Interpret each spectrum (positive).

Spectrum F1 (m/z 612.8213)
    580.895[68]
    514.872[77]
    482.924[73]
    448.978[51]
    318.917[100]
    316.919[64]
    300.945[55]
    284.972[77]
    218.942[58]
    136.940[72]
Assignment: Likely inorganic or metal-containing ion. It comes off at 0.4 min.

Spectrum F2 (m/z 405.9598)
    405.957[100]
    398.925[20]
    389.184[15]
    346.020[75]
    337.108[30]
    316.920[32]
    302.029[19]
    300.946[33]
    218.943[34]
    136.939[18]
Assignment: No confident formula. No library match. It comes off at 0.5 min.

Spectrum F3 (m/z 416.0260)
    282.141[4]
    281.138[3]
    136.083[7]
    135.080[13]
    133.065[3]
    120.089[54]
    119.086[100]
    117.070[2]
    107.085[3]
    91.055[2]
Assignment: Fragments with one fitting formula: 119.086 C9H11+. Candidate ion formulas, none certain: C10H16N3O11P2+ (score 0.17, explains 86%). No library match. It comes off at 0.7 min.

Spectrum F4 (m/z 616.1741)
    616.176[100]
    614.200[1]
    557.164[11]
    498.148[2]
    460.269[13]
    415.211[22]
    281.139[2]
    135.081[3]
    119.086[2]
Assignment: Fragments with one fitting formula: 135.081 C9H11O+, 119.086 C9H11+. No confident formula. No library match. It comes off at 0.8 min.

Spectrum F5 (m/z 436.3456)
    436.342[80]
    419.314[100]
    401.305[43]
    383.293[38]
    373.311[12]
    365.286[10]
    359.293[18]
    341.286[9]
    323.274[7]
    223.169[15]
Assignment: Tentative composition C26H46NO4+. This scan alone may not settle the call. It comes off at 1.0 min.

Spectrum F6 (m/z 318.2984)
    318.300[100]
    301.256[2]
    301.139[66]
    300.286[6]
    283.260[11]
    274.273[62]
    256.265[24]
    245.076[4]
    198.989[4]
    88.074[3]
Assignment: Losses from the precursor: H2O + NH3 to 283.260. Ion formula C18H40NO3+; adduct and structure open. This scan alone may not settle the call. It comes off at 1.1 min.

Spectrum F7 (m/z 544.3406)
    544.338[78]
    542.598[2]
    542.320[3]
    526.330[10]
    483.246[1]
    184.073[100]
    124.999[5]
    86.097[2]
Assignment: Losses from the precursor: H2O to 526.330. Tentatively the lipid LPC 20:4 (C28H50NO7P, [M+H]+). It comes off at 1.2 min.

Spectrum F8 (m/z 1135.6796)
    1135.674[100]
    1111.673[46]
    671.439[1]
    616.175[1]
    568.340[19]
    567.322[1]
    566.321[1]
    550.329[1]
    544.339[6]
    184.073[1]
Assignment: Ion formula C60H101N2O14P2+; adduct and structure open. Another ion of the same compound would help confirm this. It comes off at 1.2 min.

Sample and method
Organism: Mus musculus
Preparation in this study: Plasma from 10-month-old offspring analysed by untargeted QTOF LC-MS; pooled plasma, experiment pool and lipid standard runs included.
Sample metadata: time: 10 months; material: plasma; treatment: maternal Western diet plus BPA
Dataset: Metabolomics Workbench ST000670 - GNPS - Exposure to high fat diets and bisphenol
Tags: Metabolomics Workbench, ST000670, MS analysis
